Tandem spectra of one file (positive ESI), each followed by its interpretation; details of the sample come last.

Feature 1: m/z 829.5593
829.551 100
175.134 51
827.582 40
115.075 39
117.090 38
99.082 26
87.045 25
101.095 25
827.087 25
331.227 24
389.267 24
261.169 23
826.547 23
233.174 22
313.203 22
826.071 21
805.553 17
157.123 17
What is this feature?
Low-mass fragments fit 115.075 C6H11O2+. No confident formula. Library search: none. It comes off at 541 s.

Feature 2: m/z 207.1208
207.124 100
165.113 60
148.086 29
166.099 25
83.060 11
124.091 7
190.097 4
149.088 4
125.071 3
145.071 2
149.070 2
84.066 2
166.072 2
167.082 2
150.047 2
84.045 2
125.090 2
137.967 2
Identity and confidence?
Low-mass fragments fit 125.071 C6H9N2O+, 83.060 C4H7N2+. No confident formula. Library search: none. It comes off at 530 s.

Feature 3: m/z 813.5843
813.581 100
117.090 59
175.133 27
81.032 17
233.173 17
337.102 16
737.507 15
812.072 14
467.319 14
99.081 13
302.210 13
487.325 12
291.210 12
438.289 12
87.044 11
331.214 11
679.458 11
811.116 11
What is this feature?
Low-mass fragments fit 99.081 C6H11O+, 87.044 C4H7O2+. No confident formula. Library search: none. It comes off at 523 s.

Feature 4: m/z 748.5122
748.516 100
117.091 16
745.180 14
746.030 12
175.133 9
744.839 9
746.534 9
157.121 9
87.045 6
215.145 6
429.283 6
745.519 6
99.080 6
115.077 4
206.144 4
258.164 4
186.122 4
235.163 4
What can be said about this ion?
Low-mass fragments fit 117.091 C6H13O2+, 99.080 C6H11O+, 87.045 C4H7O2+. No confident formula. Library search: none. It comes off at 546 s.

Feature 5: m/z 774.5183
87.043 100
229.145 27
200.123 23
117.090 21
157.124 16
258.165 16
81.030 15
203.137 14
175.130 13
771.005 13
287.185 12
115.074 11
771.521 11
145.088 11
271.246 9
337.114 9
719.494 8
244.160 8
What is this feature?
Low-mass fragments fit 87.043 C4H7O2+. No confident formula. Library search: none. It comes off at 535 s.

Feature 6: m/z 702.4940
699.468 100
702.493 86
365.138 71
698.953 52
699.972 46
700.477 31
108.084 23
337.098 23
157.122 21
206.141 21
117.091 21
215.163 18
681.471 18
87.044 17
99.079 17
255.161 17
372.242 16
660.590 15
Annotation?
Low-mass fragments fit 117.091 C6H13O2+, 87.044 C4H7O2+. No confident formula. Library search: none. It comes off at 539 s.

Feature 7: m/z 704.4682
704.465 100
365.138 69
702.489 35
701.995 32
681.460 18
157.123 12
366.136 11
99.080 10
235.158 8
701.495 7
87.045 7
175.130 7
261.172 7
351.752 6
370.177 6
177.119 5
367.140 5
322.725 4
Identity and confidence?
Low-mass fragments fit 99.080 C6H11O+, 87.045 C4H7O2+. No confident formula. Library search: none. It comes off at 537 s.

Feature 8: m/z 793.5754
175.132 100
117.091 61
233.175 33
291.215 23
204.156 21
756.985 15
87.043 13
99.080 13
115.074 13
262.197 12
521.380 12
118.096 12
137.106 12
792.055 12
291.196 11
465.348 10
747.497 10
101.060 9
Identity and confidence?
Low-mass fragments fit 117.091 C6H13O2+, 101.060 C5H9O2+, 87.043 C4H7O2+. No confident formula. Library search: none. It comes off at 528 s.

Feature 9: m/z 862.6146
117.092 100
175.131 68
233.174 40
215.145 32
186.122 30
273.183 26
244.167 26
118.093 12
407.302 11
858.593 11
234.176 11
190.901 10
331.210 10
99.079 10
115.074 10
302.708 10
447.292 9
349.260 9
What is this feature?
No confident formula. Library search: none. It comes off at 546 s.

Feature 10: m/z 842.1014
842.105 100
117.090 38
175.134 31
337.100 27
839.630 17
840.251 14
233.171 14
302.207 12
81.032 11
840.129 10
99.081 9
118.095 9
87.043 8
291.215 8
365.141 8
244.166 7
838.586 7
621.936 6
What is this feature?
Low-mass fragments fit 99.081 C6H11O+, 87.043 C4H7O2+. No confident formula. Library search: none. It comes off at 535 s.

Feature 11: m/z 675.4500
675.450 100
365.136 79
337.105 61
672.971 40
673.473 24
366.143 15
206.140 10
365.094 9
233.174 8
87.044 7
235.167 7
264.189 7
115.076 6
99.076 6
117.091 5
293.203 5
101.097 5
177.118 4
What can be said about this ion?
Low-mass fragments fit 117.091 C6H13O2+, 115.076 C6H11O2+, 87.044 C4H7O2+. No confident formula. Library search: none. It comes off at 528 s.

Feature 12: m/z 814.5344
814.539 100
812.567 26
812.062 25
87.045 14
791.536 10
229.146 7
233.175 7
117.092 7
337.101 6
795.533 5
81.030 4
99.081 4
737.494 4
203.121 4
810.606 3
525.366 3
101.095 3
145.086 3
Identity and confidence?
Low-mass fragments fit 145.086 C7H13O3+, 117.092 C6H13O2+, 87.045 C4H7O2+. No confident formula. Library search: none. It comes off at 541 s.

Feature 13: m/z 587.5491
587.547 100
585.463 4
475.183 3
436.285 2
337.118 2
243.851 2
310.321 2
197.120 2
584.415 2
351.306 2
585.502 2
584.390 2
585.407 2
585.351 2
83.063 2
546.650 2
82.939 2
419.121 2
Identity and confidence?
Best ion formula, uncertain: C36H72N2NaO2+. Another ion of the same compound would help confirm this. It comes off at 537 s.

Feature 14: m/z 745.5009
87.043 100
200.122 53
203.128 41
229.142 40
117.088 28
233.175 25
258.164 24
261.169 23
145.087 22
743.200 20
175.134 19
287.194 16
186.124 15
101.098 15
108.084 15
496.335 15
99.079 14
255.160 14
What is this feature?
Low-mass fragments fit 145.087 C7H13O3+, 87.043 C4H7O2+. No confident formula. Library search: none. It comes off at 524 s.

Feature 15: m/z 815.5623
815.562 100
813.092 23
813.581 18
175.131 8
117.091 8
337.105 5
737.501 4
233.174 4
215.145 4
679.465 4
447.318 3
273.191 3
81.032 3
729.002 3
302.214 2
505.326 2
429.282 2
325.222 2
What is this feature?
Low-mass fragments fit 117.091 C6H13O2+. No confident formula. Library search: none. It comes off at 522 s.

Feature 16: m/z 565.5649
282.279 100 C18H36NO+
310.310 71 C20H40NO+
565.569 60 precursor
311.313 32
299.303 20
327.336 18 C20H43N2O+
283.279 18
281.294 17 C18H37N2+
309.326 17 C20H41N2+
337.101 11
338.103 8
300.310 8
562.348 8
328.335 5
409.280 5
563.375 5
117.089 5
563.328 5
Which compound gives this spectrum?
[M+H]+ of C36H72N2O2; probably N-[2-(hexadecanoylamino)ethyl]octadecanamide, CCCCCCCCCCCCCCCCCC(=O)NCCNC(=O)CCCCCCCCCCCCCCC or a near isomer. Class: Fatty Acyls. A better scan would help confirm this. It comes off at 535 s.
Chance of each structure for C36H72N2O2 [M+H]+: N-[2-(hexadecanoylamino)ethyl]octadecanamide, CCCCCCCCCCCCCCCCCC(=O)NCCNC(=O)CCCCCCCCCCCCCCC, p=0.74 | other, p=0.26

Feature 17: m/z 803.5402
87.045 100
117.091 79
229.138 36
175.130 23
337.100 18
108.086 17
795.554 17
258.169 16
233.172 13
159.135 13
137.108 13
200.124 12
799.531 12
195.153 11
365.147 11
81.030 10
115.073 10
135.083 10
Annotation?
Best ion formula, uncertain: C48H76NaO8+. A better scan would help confirm this. It comes off at 540 s.

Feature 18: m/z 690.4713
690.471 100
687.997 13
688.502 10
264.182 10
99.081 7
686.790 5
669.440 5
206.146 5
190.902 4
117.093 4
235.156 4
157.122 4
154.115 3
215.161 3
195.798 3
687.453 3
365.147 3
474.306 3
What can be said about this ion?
Low-mass fragments fit 99.081 C6H11O+. No confident formula. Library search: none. It comes off at 524 s.

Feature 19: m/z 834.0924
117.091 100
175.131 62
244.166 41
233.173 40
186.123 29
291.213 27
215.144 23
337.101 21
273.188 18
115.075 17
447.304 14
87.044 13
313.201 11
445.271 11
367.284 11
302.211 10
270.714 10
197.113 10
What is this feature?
Low-mass fragments fit 117.091 C6H13O2+, 87.044 C4H7O2+. No confident formula. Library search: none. It comes off at 535 s.

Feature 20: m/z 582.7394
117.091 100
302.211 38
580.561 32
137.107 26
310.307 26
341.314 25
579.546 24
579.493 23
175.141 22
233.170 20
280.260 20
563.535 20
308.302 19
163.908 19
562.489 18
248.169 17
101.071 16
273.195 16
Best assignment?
Low-mass fragments fit 137.107 C8H13N2+, 101.071 C4H9N2O+. No confident formula. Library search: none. It comes off at 548 s.

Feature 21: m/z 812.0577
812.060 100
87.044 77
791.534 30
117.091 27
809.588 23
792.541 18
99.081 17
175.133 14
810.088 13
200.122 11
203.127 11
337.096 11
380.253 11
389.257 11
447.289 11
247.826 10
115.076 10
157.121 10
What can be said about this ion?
Low-mass fragments fit 99.081 C6H11O+, 87.044 C4H7O2+. No confident formula. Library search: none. It comes off at 542 s.

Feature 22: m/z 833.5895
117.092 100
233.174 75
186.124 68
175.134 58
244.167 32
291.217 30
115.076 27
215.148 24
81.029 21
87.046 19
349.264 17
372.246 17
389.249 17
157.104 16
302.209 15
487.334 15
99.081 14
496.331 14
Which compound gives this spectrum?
Low-mass fragments fit 115.076 C6H11O2+, 99.081 C6H11O+. No confident formula. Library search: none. It comes off at 534 s.

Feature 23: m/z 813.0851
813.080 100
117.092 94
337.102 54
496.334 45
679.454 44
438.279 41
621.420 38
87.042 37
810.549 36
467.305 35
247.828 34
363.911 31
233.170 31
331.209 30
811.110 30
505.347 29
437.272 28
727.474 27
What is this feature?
Low-mass fragments fit 117.092 C6H13O2+. No confident formula. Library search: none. It comes off at 521 s.

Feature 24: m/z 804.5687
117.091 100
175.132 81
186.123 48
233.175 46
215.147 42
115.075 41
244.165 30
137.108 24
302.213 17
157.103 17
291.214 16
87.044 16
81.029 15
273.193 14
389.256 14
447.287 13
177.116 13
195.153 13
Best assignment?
Low-mass fragments fit 117.091 C6H13O2+, 87.044 C4H7O2+. No confident formula. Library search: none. It comes off at 522 s.

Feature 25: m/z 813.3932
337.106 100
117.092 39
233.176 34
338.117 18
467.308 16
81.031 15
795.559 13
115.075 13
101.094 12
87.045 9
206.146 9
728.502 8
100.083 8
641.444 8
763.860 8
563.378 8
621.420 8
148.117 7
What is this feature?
Low-mass fragments fit 117.092 C6H13O2+, 87.045 C4H7O2+. No confident formula. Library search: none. It comes off at 530 s.

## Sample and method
MS platform: maXis
Sample: run type: blank
Study: Danone fermentation study
Keywords: fecal, fermentation, fermented foods
